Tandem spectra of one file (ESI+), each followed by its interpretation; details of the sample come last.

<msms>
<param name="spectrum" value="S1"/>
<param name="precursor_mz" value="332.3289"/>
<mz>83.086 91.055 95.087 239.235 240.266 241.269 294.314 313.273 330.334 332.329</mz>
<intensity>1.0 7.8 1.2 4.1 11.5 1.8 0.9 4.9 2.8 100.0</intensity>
<ann>"C6H11+" "C7H7+" "" "" "C16H34N+ (C7H8 lost)" "" "C20H40N+ (C3H2 lost)" "" "" "precursor"</ann>
</msms>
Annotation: [M]+ of C23H42N; a weak lead is Benzyl-dimethyl-tetradecylammonium, CCCCCCCCCCCCCC[N+](C)(C)Cc1ccccc1 or something close to it. This scan alone may not settle the call. Estimated probability 0.54. It comes off at 8.2 min.
Possible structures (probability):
- Benzyl-dimethyl-tetradecylammonium, CCCCCCCCCCCCCC[N+](C)(C)Cc1ccccc1 as [M]+, p=0.54
- N-benzylhexadecan-1-amine, CCCCCCCCCCCCCCCCNCc1ccccc1 as [M+H]+, p=0.03
- Piptamine(antibiotic), CCCCCCCCCCCCCCCN(C)Cc1ccccc1 as [M+H]+, p=0.03
- other, p=0.40

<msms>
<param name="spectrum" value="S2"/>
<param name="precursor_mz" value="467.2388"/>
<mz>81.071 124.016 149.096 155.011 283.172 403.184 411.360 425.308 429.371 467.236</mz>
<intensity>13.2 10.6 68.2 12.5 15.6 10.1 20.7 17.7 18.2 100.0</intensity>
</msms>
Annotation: Unassigned. It comes off at 8.5 min.

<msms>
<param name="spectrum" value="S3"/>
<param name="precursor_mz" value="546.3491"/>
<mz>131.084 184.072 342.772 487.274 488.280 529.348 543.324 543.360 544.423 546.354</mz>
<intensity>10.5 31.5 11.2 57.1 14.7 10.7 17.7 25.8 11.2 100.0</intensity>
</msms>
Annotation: Tentatively the lipid LPC 18:0 or its isomer PC O-18:0 (C26H54NO7P, [M+Na]+). It comes off at 8.5 min.

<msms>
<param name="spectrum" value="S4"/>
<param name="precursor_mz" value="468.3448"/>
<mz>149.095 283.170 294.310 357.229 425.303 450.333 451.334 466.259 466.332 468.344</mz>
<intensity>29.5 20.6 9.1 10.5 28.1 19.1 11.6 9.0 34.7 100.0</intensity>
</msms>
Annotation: Tentative composition C30H46NO3+. It comes off at 8.5 min.

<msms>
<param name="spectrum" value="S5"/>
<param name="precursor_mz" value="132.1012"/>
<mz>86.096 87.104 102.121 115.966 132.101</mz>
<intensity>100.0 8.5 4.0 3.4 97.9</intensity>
<ann>"C5H12N+ (CH2O2 lost)" "" "" "" "precursor"</ann>
</msms>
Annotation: [M+H]+ of C6H13NO2; a weak lead is Leucine, CC(C)CC(N)C(=O)O or something close to it. Class: Carboxylic acids and derivatives. Estimated probability 0.60. It comes off at 8.5 min.
Possible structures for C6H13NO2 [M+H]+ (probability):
- Leucine, CC(C)CC(N)C(=O)O, p=0.60
- Isoleucine, CCC(C)C(N)C(=O)O, p=0.09
- other, p=0.31

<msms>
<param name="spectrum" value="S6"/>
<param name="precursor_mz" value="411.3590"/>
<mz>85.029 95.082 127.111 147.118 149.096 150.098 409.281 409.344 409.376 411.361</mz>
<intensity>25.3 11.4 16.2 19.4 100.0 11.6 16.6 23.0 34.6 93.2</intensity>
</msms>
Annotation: Tentative composition C29H47O+. This scan alone may not settle the call. It comes off at 8.2 min.

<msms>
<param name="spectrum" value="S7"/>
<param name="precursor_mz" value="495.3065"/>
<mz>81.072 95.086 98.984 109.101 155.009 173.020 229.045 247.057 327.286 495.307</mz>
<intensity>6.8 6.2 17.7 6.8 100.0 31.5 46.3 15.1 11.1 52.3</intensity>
<ann>"" "C7H11+" "H4O4P+" "C8H13+" "C3H8O5P+" "C3H10O6P+" "C6H14O7P+" "C6H16O8P+" "C20H39O3+" "precursor"</ann>
</msms>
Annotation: Probably LPG O-18:2, C24H47O8P, as [M+H]+. Estimated probability 0.75. It comes off at 8.3 min.

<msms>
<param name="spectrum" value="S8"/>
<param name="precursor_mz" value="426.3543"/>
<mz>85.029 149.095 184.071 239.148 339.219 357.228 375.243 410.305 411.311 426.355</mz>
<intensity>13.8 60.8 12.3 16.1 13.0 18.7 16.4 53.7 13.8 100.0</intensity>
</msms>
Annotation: Tentative composition C25H48NO4+. This scan alone may not settle the call. It comes off at 8.5 min.

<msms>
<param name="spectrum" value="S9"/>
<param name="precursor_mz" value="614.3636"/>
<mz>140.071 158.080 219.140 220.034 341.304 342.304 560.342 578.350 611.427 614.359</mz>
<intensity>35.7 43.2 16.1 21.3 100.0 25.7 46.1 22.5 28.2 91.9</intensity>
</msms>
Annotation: By mass alone: 140.071 C7H10NO2+. It comes off at 8.2 min.

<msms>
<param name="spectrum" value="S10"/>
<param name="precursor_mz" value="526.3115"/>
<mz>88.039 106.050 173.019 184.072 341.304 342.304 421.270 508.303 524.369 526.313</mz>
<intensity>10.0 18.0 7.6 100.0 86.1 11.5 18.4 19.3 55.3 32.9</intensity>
<ann>"C3H6NO2+" "C3H8NO3+" "" "C5H15NO4P+" "C21H41O3+" "" "C21H42O6P+" "C24H47NO8P+ (H2O lost)" "" "precursor"</ann>
</msms>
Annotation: Tentatively the lipid LPS 18:0 (C24H48NO9P, [M+H]+). Estimated probability 0.56. It comes off at 8.2 min.

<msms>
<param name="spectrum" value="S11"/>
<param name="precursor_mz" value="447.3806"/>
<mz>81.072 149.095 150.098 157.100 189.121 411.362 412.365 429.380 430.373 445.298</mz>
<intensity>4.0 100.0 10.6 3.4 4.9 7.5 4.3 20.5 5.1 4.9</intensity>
<ann>"" "C10H13O+" "" "" "" "C29H47O+ (2 H2O lost)" "" "" "" ""</ann>
</msms>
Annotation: Tentative composition C29H51O3+. Estimated probability 0.87. It comes off at 8.3 min.
Possible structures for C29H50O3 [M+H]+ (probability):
- Tocopherylquinone, CC1=C(C)C(=O)C(CCC(C)(O)CCCC(C)CCCC(C)CCCC(C)C)=C(C)C1=O, p=0.24
- other, p=0.76

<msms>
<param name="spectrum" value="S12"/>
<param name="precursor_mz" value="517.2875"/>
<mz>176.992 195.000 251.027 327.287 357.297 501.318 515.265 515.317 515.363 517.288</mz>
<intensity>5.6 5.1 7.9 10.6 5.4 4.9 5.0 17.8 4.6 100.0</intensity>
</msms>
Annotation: Tentative composition C24H47NaO8P+. This scan alone may not settle the call. It comes off at 8.3 min.

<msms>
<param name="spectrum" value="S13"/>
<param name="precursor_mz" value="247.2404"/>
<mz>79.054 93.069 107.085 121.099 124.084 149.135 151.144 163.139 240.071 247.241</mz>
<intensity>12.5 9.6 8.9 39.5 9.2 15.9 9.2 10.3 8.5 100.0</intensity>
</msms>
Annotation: Tentative composition C18H31+. It comes off at 8.4 min.

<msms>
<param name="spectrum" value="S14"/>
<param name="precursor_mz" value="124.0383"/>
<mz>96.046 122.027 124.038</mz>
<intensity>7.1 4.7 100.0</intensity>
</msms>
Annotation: Tentative composition C6H6NO2+. This scan alone may not settle the call. It comes off at 8.2 min.

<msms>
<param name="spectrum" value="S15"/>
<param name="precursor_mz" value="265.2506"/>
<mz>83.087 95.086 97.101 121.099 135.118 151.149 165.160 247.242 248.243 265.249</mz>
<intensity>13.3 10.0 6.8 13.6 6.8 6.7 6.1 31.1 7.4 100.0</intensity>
<ann>"" "C7H11+" "C7H13+" "" "" "C11H19+" "" "C18H31+ (H2O lost)" "" "precursor"</ann>
</msms>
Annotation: The ion is C18H33O+. This scan alone may not settle the call. Estimated probability 0.97. It comes off at 8.4 min.

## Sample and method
Organism: Mus musculus
Acquired on: maXis
Study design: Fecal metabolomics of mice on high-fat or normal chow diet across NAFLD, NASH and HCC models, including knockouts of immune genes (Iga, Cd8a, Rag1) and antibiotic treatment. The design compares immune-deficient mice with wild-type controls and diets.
Run details: antibiotics: none; extract: ethanol-water (9:1); treatment: high-fat diet; material: feces; health: FVB, NASH driven HCC; time: 5 months; strain: FVB; method: reverse phase C18, ESI positive, maXis Impact HD
Project: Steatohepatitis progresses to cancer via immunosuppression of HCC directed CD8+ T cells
